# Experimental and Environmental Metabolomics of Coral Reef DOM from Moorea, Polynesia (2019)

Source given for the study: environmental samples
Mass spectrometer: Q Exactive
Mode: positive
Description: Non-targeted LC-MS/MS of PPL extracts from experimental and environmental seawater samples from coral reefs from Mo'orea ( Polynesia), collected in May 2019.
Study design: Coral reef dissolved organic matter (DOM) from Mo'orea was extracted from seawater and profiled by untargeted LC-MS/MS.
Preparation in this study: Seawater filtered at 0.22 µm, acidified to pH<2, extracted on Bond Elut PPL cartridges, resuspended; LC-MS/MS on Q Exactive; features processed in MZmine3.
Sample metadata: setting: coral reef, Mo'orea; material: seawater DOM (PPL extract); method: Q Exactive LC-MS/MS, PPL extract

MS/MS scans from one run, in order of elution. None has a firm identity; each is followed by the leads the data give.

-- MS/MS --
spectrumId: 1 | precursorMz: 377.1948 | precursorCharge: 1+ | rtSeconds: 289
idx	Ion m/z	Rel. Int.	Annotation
1	81.0700	248	C6H9+
2	83.0494	207	C5H7O+
3	93.0701	229	C7H9+
4	95.0492	246	C6H7O+
5	95.0855	289	C7H11+
6	105.0700	290	C8H9+
7	107.0856	327	C8H11+
8	109.0649	301	C7H9O+
9	119.0857	282	C9H11+
10	121.0651	204	C8H9O+
11	121.1012	206	C9H13+
12	133.1011	222	C10H13+
13	135.0807	246	C9H11O+
14	145.1012	232	C11H13+
15	147.0807	220	C10H11O+
16	157.1012	249	C12H13+
17	161.0963	228	C11H13O+
18	171.1167	280	C13H15+
19	183.1167	207	C14H15+ loss of C7H14O6
20	225.1283	203	C16H17O+ loss of C5H12O5
21	253.1598	228	C18H21O+ loss of C3H8O5
22	285.1492	210	C18H21O3+ loss of C3H8O3
23	299.1645	263	C19H23O3+ loss of C2H6O3
24	313.1806	361	C20H25O3+ loss of CH2O2 + H2O
25	341.1754	435	C21H25O4+ loss of 2 H2O
26	359.1484	251
27	359.1866	559	C21H27O5+ loss of H2O
28	377.1965	999	C21H29O6+ (precursor)
Assignment: Likely formula C21H28O6 ([M+H]+, ion C21H29O6+). Likely class: Prenol lipids.

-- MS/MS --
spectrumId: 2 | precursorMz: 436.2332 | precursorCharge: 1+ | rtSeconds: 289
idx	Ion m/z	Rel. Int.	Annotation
1	81.0701	285	C6H9+
2	93.0699	253	C7H9+
3	95.0493	284	C6H7O+
4	95.0857	226	C7H11+
5	99.0443	225	C5H7O2+
6	107.0855	342	C8H11+
7	109.0648	234	C7H9O+
8	111.0443	223	C6H7O2+
9	111.0806	223	C7H11O+
10	119.0858	307	C9H11+
11	121.0652	223	C8H9O+
12	121.1013	224	C9H13+
13	123.0805	235	C8H11O+
14	145.1014	248	C11H13+
15	201.1121	282	C10H17O4+
16	309.1824	249
17	327.1590	263	C20H23O4+ loss of C3H11NO3
18	337.1799	361	C22H25O3+ loss of CH9NO4
19	341.1748	300	C21H25O4+ loss of C2H9NO3
20	355.1533	248	C21H23O5+ loss of C2H11NO2
21	355.1908	558	C22H27O4+ loss of CH7NO3
22	373.1624	313
23	373.2044	366
24	383.1848	567	C23H27O5+ loss of 2 H2O + NH3
25	401.1577	576
26	401.1975	999	C23H29O6+ loss of H2O + NH3
27	419.1675	567
28	419.2170	682
Assignment: Likely formula C23H30O7 ([M+NH4]+, ion C23H34NO7+).

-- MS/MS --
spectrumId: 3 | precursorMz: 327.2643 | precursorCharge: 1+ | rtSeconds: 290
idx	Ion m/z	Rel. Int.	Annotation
1	81.0701	54	C6H9+
2	85.0650	35
3	88.1121	65	C5H14N+
4	98.0965	470	C6H12N+
5	110.0601	45	C6H8NO+
6	111.0442	20
7	128.0706	27
8	170.1540	427	C10H20NO+ loss of C8H15NO2
9	180.1384	33
10	198.1489	999	C11H20NO2+ loss of C7H15NO
11	208.1333	70
12	212.1647	41	C12H22NO2+ loss of C6H13NO
13	222.1491	22
14	225.1605	22
15	240.1596	51	C13H22NO3+ loss of C5H13N
16	295.2381	30
Assignment: Likely formula C18H34N2O3 ([M+H]+, ion C18H35N2O3+).

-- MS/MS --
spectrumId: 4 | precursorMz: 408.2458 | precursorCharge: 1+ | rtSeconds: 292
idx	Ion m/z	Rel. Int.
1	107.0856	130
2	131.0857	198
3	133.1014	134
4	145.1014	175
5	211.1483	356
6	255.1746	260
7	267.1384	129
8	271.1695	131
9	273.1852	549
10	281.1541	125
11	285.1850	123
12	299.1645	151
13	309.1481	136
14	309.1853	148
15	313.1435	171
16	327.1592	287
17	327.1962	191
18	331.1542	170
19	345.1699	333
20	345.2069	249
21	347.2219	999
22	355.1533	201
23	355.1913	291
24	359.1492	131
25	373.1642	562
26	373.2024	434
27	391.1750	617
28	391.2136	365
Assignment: Small ions: 145.1014 C11H13+, 133.1014 C10H13+, 131.0857 C10H11+, 107.0856 C8H11+.

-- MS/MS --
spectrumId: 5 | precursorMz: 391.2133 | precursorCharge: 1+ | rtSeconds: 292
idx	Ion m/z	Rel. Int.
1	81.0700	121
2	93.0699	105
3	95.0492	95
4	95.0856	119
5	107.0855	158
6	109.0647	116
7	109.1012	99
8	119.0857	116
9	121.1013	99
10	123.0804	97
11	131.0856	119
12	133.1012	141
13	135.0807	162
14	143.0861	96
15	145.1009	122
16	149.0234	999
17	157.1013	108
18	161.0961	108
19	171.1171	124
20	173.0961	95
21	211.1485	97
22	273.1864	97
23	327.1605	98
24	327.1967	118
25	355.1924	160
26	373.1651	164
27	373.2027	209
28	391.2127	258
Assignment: Precursor loses H2O to 373.2027, 2 H2O to 355.1924, CH2O2 + H2O to 327.1967. Formula candidates: C22H31O6+, score 0.51; C21H32N2O3P+, score 0.35. If C22H31O6+: fragments: 373.2027 C22H29O5+, 327.1967 C21H27O3+, 327.1605 C20H23O4+, 273.1864 C18H25O2+, 211.1485 C16H19+, 173.0961 C12H13O+, 171.1171 C13H15+, 161.0961 C11H13O+, 157.1013 C12H13+, 149.0234 C8H5O3+, 145.1009 C11H13+, 143.0861 C11H11+, 135.0807 C9H11O+, 133.1012 C10H13+, 131.0856 C10H11+, 123.0804 C8H11O+, 121.1013 C9H13+, 119.0857 C9H11+, 109.1012 C8H13+, 109.0647 C7H9O+, 107.0855 C8H11+, 95.0856 C7H11+, 95.0492 C6H7O+, 93.0699 C7H9+, 81.0700 C6H9+.

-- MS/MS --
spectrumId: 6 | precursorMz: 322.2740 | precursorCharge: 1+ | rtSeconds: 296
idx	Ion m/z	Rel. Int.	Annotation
1	84.0809	73	C5H10N+
2	95.0856	61	C7H11+
3	98.0601	102	C5H8NO+
4	101.0598	778	C5H9O2+
5	107.0858	56	C8H11+
6	116.0707	122	C5H10NO2+
7	118.0863	501	C5H12NO2+
8	130.0864	401	C6H12NO2+ loss of C14H24
9	159.1170	181	C12H15+ loss of C8H21NO2
10	161.0962	83	C11H13O+ loss of C9H23NO
11	166.1590	91	C11H20N+ loss of C9H16O2
12	171.1166	63	C13H15+ loss of C7H21NO2
13	184.1333	525	C10H18NO2+ loss of C10H18
14	186.1490	436	C10H20NO2+ loss of C10H16
15	198.1495	170	C11H20NO2+ loss of C9H16
16	241.1594	88
17	252.1961	402	C15H26NO2+ loss of C5H10
18	254.2116	858	C15H28NO2+ loss of C5H8
19	259.1328	93
20	259.1696	100
21	269.1534	92
22	287.1280	133
23	287.1642	255
24	304.1591	88
25	304.1936	81
26	305.1382	436
27	305.1751	416
28	322.2743	999	C20H36NO2+ (precursor)
Assignment: Likely formula C20H35NO2 ([M+H]+, ion C20H36NO2+).

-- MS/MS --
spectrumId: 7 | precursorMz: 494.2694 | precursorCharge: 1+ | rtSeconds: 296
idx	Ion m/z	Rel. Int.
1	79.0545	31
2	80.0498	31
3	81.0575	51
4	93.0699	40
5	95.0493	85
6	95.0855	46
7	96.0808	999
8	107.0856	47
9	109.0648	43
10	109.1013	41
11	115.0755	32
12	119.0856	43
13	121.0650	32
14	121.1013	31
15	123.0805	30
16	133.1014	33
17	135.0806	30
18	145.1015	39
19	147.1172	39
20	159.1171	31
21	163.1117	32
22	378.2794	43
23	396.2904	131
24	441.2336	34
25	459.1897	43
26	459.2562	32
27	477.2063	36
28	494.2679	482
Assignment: Small ions: 96.0808 C6H10N+, 95.0493 C6H7O+.

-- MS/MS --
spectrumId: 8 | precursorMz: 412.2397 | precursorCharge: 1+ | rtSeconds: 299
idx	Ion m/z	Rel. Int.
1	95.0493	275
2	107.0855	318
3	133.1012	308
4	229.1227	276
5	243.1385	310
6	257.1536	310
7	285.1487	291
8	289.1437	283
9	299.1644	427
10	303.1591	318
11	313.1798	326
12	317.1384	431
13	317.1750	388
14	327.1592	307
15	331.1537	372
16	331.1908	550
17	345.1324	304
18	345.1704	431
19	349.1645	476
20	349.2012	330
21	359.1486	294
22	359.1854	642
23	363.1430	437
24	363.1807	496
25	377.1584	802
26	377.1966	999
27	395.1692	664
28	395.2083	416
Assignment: Small ions: 133.1012 C10H13+, 107.0855 C8H11+, 95.0493 C6H7O+.

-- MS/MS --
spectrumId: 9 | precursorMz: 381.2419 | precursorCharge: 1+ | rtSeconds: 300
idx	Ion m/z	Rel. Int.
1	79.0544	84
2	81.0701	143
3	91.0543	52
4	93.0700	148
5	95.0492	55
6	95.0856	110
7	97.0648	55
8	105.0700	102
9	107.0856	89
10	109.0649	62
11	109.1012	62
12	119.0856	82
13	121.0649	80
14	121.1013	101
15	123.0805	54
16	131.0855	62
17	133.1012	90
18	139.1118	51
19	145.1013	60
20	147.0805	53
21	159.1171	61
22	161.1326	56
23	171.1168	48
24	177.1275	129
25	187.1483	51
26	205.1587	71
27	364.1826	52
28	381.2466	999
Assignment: Formula candidates: C25H33O3+, score 0.83. If C25H33O3+: main product ions: 205.1587 C14H21O+, 187.1483 C14H19+, 177.1275 C12H17O+, 171.1168 C13H15+, 161.1326 C12H17+, 159.1171 C12H15+, 147.0805 C10H11O+, 145.1013 C11H13+, 139.1118 C9H15O+, 133.1012 C10H13+, 131.0855 C10H11+, 123.0805 C8H11O+, 121.1013 C9H13+, 121.0649 C8H9O+, 119.0856 C9H11+, 109.1012 C8H13+, 109.0649 C7H9O+, 107.0856 C8H11+, 105.0700 C8H9+, 97.0648 C6H9O+, 95.0856 C7H11+, 95.0492 C6H7O+, 93.0700 C7H9+, 91.0543 C7H7+, 81.0701 C6H9+, 79.0544 C6H7+.

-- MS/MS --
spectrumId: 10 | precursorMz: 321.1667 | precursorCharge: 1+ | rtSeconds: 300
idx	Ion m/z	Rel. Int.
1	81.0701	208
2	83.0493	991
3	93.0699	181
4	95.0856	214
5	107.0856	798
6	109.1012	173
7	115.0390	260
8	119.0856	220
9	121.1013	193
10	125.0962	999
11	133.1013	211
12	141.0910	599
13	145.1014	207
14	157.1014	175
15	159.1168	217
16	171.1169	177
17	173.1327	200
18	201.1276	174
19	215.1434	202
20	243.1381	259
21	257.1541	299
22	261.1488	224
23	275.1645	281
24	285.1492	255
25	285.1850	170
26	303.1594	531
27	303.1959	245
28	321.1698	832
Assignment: Small ions: 171.1169 C13H15+, 159.1168 C12H15+, 157.1014 C12H13+, 145.1014 C11H13+, 141.0910 C8H13O2+, 133.1013 C10H13+, 125.0962 C8H13O+, 121.1013 C9H13+, 119.0856 C9H11+, 115.0390 C5H7O3+, 109.1012 C8H13+, 107.0856 C8H11+, 95.0856 C7H11+, 93.0699 C7H9+, 83.0493 C5H7O+, 81.0701 C6H9+. Formula candidates: C13H25N2O7+, score 0.15.

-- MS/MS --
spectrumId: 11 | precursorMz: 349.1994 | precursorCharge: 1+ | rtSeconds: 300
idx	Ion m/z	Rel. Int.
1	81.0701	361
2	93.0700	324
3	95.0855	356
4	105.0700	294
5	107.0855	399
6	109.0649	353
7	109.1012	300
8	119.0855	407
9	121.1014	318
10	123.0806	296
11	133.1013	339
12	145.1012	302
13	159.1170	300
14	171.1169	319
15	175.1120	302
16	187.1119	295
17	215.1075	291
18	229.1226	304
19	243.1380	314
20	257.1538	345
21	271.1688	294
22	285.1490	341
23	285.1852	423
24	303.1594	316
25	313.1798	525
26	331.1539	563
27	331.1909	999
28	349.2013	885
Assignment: Small ions: 171.1169 C13H15+, 159.1170 C12H15+, 145.1012 C11H13+, 133.1013 C10H13+, 123.0806 C8H11O+, 121.1014 C9H13+, 119.0855 C9H11+, 109.1012 C8H13+, 109.0649 C7H9O+, 107.0855 C8H11+, 105.0700 C8H9+, 95.0855 C7H11+, 93.0700 C7H9+, 81.0701 C6H9+.

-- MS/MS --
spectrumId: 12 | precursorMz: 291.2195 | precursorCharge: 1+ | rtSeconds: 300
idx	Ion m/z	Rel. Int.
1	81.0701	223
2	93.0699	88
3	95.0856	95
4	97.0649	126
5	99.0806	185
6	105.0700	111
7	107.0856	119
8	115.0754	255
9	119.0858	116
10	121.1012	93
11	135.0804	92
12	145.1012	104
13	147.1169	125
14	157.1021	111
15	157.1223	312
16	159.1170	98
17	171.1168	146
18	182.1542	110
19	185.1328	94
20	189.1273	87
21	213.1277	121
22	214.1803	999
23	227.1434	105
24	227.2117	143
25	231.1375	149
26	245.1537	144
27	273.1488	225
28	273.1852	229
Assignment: Small ions: 99.0806 C6H11O+, 81.0701 C6H9+.

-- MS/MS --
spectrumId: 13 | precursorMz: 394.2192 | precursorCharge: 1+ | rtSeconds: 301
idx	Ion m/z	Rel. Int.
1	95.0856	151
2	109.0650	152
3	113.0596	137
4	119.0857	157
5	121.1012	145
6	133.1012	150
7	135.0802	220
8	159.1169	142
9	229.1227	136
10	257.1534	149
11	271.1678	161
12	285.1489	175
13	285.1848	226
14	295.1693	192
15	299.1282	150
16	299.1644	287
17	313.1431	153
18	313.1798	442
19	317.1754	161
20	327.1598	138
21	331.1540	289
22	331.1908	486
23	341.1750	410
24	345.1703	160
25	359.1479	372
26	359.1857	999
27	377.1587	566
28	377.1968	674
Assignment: Small ions: 159.1169 C12H15+, 133.1012 C10H13+, 121.1012 C9H13+, 119.0857 C9H11+, 109.0650 C7H9O+, 95.0856 C7H11+.

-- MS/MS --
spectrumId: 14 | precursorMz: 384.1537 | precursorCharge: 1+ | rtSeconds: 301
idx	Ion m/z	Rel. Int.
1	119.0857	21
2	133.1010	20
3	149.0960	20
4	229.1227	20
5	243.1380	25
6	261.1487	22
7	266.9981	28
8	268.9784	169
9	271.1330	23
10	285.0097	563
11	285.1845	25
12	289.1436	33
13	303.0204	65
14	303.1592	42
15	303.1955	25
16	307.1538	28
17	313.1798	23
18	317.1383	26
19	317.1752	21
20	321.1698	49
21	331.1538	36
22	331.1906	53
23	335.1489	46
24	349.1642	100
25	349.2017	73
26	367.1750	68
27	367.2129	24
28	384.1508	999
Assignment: Reads as siloxane background ion.

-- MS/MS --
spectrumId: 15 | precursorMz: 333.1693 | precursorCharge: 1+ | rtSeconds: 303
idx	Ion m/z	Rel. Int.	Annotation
1	81.0701	360	C6H9+
2	93.0699	284	C7H9+
3	95.0855	507	C7H11+
4	107.0855	324	C8H11+
5	109.1012	291	C8H13+
6	119.0856	353	C9H11+
7	121.1011	278	C9H13+
8	133.1011	350	C10H13+
9	145.1012	317	C11H13+ loss of C8H12O5
10	157.1012	254	C12H13+ loss of C7H12O5
11	159.1169	427	C12H15+ loss of C7H10O5
12	167.0703	283	C9H11O3+ loss of C10H14O2
13	171.1168	377	C13H15+ loss of C6H10O5
14	173.1325	427	C13H17+ loss of C6H8O5
15	187.1117	269	C13H15O+ loss of C6H10O4
16	199.1481	269	C15H19+ loss of C4H6O5
17	205.1224	401	C13H17O2+ loss of C6H8O3
18	215.1431	246	C15H19O+ loss of C4H6O4
19	217.1224	261	C14H17O2+ loss of C5H8O3
20	219.1379	371	C14H19O2+ loss of C5H6O3
21	243.1382	610	C16H19O2+ loss of C3H6O3
22	257.1537	258	C17H21O2+ loss of C2H4O3
23	271.1694	320	C18H23O2+ loss of CH2O3
24	299.1646	282
25	299.2007	696
26	305.2113	469
27	317.1748	583
28	317.2115	999
Assignment: Ion formula probably C19H25O5+.
